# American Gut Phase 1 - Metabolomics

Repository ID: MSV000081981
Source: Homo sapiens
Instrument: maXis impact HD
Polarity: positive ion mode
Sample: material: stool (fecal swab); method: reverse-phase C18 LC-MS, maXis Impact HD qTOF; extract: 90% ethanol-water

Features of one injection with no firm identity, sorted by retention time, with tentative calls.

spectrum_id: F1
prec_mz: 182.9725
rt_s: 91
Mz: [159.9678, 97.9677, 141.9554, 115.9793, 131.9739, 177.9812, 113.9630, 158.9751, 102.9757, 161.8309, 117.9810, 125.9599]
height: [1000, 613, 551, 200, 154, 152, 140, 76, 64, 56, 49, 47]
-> Likely inorganic or metal-containing ion. Estimated probability 0.80.

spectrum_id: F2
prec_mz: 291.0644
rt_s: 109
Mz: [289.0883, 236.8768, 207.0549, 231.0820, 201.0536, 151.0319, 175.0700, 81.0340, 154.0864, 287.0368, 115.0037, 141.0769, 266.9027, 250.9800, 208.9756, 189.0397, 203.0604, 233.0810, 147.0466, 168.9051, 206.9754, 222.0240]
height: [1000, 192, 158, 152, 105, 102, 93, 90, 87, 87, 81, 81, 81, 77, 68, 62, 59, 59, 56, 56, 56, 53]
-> Fragments with one fitting formula: 154.0864 C8H12NO2+, 81.0340 C5H5O+. Formula: undetermined. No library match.

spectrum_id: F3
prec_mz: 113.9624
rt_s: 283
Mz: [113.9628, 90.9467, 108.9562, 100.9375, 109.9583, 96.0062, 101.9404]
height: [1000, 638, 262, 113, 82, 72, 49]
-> Likely inorganic or metal-containing ion. This scan alone may not settle the call. Estimated probability 0.56.

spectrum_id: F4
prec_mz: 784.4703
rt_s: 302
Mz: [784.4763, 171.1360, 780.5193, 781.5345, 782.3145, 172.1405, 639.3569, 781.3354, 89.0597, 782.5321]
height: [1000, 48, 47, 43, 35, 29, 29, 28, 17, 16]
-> Ion formula probably C36H72NaO16+. The selected precursor is its M+1 isotope peak.

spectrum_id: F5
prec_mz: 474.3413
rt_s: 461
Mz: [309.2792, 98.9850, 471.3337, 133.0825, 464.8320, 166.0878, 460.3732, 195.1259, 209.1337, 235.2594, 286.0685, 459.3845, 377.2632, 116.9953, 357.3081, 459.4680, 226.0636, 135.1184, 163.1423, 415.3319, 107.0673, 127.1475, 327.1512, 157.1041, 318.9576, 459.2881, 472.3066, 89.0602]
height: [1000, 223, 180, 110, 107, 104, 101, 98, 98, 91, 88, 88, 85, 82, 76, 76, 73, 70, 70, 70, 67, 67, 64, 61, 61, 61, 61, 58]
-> Fragments with one fitting formula: 127.1475 C9H19+, 89.0602 C4H9O2+. Formula: undetermined. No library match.

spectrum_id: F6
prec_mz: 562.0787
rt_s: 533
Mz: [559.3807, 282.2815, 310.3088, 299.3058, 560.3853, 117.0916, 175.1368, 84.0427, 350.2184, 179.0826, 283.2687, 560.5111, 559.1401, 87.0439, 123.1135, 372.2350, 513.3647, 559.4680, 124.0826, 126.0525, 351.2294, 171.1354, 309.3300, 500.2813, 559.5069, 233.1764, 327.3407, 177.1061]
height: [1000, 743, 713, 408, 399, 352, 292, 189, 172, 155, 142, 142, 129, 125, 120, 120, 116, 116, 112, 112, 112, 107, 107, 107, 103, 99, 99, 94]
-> Fragments with one fitting formula: 117.0916 C6H13O2+, 87.0439 C4H7O2+. Formula: undetermined. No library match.
